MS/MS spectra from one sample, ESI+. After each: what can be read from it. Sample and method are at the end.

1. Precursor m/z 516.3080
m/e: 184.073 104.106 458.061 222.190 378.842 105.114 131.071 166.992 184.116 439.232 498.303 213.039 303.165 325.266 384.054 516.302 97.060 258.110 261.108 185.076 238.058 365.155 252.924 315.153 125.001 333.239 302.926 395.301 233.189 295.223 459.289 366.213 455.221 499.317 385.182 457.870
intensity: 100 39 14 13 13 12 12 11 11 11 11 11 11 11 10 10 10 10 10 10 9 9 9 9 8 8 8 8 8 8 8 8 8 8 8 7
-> A weak lead: LPC 18:4, C26H46NO7P, [M+H]+. RT 335 s.
Peak formulas, by exact mass: 104.106 C5H14NO+; 125.001 C2H6O4P+; 131.071 C6H11O3+; 233.189 C16H25O+; 261.108 C8H22O7P+; 295.223 C18H31O3+; 315.153 C12H28O7P+; 333.239 C21H33O3+; 459.289 C24H44O6P+ (C2H3NO lost); 516.302 C26H47NO7P+ precursor

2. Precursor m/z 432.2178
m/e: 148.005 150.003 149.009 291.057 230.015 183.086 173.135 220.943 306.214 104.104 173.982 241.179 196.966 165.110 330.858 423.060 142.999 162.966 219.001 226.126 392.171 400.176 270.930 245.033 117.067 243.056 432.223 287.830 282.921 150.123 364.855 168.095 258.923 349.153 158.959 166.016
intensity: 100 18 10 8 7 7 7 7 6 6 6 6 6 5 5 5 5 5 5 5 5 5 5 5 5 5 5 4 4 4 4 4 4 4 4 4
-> Probably FA 20:5 amide of taurine, C22H35NO4S, as [M+Na]+. Another ion of the same compound would help confirm this. RT 367 s.
Peak formulas, by exact mass: 165.110 C7H17O4+; 173.135 C10H21S+; 173.982 C3H5NNaO4S+; 226.126 C12H20NOS+

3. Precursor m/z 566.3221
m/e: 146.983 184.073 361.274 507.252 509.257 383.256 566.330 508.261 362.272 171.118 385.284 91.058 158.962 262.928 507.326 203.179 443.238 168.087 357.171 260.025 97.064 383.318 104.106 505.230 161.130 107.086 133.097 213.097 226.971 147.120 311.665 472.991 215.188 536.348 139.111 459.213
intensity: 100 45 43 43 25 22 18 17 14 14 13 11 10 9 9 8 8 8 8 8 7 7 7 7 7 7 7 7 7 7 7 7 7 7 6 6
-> A weak lead: LPC 20:4, C28H50NO7P, [M+Na]+. RT 360 s.
Peak formulas, by exact mass: 104.106 C5H14NO+; 107.086 C8H11+; 171.118 C13H15+; 203.179 C15H23+; 226.971 C6H5NaO6P+; 507.252 C25H41NaO7P+ (C3H9N lost); 509.257 C25H43NaO7P+ (C3H7N lost)

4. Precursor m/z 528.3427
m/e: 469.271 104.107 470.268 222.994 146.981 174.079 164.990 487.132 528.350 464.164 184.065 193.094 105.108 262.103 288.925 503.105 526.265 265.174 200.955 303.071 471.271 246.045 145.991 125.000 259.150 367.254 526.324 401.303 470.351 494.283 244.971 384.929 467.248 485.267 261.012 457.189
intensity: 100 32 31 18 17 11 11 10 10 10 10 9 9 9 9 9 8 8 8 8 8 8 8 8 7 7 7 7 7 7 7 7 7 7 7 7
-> Probably LPC O-18:2, C26H52NO6P, as [M+Na]+. RT 378 s.
Peak formulas, by exact mass: 104.107 C5H14NO+; 146.981 C2H5NaO4P+; 469.271 C23H43NaO6P+ (C3H9N lost); 470.268 C22H42NNaO6P+ (C4H10 lost)

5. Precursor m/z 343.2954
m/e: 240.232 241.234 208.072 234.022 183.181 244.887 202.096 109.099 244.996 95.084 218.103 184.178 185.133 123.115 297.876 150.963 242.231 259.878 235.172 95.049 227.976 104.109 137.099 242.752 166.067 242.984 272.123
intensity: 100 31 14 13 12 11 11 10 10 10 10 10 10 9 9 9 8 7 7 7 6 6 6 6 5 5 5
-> Ion formula C19H39N2O3+; adduct and structure open. Much of the strong signal is not assigned to this ion. RT 303 s.

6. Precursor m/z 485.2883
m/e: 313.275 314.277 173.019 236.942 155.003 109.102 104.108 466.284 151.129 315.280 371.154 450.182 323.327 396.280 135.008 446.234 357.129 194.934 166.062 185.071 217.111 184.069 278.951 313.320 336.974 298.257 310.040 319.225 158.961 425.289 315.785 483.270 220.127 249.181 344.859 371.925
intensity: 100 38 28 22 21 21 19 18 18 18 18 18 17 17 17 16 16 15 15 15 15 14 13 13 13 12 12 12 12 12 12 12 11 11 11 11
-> A weak lead: LPG 16:0, C22H45O9P, [M+H]+. RT 373 s.

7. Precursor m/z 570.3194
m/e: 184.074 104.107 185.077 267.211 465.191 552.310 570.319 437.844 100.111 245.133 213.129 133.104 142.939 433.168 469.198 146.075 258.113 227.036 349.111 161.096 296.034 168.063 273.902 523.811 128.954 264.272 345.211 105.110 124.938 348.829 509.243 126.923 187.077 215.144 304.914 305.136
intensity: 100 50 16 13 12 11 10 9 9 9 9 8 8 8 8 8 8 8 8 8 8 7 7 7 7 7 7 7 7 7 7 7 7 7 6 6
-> Best ion formula, uncertain: C29H49NO8P+. RT 349 s.
Peak formulas, by exact mass: 100.111 C6H14N+; 104.107 C5H14NO+; 161.096 C11H13O+; 168.063 C8H10NO3+; 187.077 C12H11O2+; 213.129 C15H17O+; 215.144 C15H19O+; 245.133 C19H17+; 258.113 C15H16NO3+; 267.211 C20H27+; 469.198 C23H34O8P+; 552.310 C29H47NO7P+ (H2O lost); 570.319 C29H49NO8P+ precursor

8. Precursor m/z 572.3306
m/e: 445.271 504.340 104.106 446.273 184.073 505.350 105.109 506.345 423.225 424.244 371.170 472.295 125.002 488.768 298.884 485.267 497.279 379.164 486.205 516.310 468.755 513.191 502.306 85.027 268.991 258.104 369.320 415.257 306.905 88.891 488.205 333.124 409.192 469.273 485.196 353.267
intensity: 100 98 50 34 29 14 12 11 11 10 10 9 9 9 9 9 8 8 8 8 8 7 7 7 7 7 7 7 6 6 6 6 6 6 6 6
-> Best ion formula, uncertain: C29H50NO8S+. The call may need more than this one scan. RT 383 s.
Peak formulas, by exact mass: 85.027 C4H5O2+; 104.106 C5H14NO+; 353.267 C21H37O4+; 369.320 C23H45OS+; 445.271 C27H41O3S+; 472.295 C21H46NO8S+

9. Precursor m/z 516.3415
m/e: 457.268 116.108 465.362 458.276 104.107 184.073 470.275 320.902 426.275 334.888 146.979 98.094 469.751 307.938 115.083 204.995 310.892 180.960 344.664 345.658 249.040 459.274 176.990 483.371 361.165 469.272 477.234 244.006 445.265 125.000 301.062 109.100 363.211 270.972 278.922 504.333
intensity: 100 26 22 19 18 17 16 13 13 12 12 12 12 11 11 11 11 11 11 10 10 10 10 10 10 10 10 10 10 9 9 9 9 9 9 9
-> A weak lead: LPC O-17:1, C25H52NO6P, [M+Na]+. A better scan would help confirm this. RT 379 s.
Peak formulas, by exact mass: 104.107 C5H14NO+; 116.108 C6H14NO+; 445.265 C21H43NaO6P+ (C4H9N lost); 457.268 C22H43NaO6P+ (C3H9N lost)

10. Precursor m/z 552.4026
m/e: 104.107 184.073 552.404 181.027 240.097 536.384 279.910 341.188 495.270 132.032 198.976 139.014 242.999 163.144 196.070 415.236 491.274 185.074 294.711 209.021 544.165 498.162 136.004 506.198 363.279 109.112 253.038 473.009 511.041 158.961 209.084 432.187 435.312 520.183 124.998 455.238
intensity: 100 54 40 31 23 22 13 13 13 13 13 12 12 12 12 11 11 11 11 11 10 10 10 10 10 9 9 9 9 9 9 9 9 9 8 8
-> A weak lead: LPC 20:0, C28H58NO7P, [M+H]+. RT 386 s.
Peak formulas, by exact mass: 104.107 C5H14NO+; 124.998 C2H6O4P+; 139.014 C3H8O4P+; 240.097 C8H19NO5P+; 552.404 C28H59NO7P+ precursor

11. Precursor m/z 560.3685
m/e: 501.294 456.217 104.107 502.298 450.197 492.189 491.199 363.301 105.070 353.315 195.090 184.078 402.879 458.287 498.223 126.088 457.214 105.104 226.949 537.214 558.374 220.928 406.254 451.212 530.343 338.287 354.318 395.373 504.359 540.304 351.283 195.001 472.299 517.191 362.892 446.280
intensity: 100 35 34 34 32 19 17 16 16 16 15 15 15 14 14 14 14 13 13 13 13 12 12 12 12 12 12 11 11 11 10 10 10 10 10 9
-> Likely formula C27H56NO7P ([M+Na]+, ion C27H56NNaO7P+). A better scan would help confirm this. RT 387 s.
Peak formulas, by exact mass: 104.107 C5H14NO+; 105.070 C8H9+; 126.088 C5H13NNaO+; 195.001 C3H9NaO6P+; 338.287 C24H36N+; 351.283 C20H40NaO3+; 354.318 C25H40N+; 501.294 C24H47NaO7P+ (C3H9N lost)

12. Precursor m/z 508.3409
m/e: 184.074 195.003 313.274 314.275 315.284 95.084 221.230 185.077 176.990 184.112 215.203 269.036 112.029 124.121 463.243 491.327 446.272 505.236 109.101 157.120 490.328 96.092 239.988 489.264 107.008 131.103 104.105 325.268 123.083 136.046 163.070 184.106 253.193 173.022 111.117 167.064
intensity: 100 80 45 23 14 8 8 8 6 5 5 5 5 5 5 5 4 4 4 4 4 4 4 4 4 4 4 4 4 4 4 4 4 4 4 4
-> Best ion formula, uncertain: C25H51NO7P+. A better scan would help confirm this. RT 364 s.
Peak formulas, by exact mass: 95.084 C7H11+; 109.101 C8H13+; 157.120 C9H17O2+; 184.112 C13H14N+; 195.003 C5H8O6P+; 313.274 C19H37O3+; 490.328 C25H49NO6P+ (H2O lost)

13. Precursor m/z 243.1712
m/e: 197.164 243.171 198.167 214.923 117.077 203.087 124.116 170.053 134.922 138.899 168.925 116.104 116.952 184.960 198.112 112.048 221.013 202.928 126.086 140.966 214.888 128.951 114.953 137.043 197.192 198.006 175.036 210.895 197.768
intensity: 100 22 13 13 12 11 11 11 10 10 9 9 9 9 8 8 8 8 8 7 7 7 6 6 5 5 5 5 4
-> Best ion formula, uncertain: C12H23N2O3+. A better scan would help confirm this. RT 87 s.
Peak formulas, by exact mass: 197.164 C11H21N2O+ (CH2O2 lost); 198.112 C10H16NO3+ (C2H7N lost); 243.171 C12H23N2O3+ precursor

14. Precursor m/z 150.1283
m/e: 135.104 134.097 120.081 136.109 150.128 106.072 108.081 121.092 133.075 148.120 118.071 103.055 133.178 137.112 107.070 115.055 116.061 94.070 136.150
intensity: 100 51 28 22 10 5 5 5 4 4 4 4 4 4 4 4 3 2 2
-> Best ion formula, uncertain: C10H16N+. A better scan would help confirm this. RT 330 s.
Peak formulas, by exact mass: 108.081 C7H10N+ (C3H6 lost); 120.081 C8H10N+ (C2H6 lost); 134.097 C9H12N+ (CH4 lost); 150.128 C10H16N+ precursor

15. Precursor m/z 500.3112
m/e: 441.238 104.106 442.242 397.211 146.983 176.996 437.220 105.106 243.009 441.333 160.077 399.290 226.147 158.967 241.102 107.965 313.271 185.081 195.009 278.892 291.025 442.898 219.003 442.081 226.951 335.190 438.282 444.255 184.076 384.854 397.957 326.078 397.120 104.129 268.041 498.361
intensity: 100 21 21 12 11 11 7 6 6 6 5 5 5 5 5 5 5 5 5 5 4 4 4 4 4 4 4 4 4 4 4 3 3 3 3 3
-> Best ion formula, uncertain: C24H48NNaO6P+. Another ion of the same compound would help confirm this. RT 354 s.
Peak formulas, by exact mass: 104.106 C5H14NO+; 313.271 C19H37O3+; 397.211 C19H35NaO5P+; 441.238 C21H39NaO6P+ (C3H9N lost)

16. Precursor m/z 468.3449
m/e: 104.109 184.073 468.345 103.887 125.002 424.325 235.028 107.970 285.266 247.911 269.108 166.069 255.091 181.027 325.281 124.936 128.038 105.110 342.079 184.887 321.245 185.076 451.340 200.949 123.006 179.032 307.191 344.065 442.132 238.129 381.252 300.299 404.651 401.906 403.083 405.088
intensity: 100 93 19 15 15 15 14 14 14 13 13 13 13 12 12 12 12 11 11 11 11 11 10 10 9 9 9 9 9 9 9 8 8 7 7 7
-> Best ion formula, uncertain: C23H51NO6P+. RT 361 s.

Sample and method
Organism listed for the study: Scleractinia
MS platform: maXis
Preparation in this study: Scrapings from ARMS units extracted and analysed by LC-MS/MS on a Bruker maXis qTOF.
Material: ARMS unit scrapings
Method: maXis qTOF LC-MS
Setting: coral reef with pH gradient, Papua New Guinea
Dataset: Papua New Guinea pH gradient ARMS
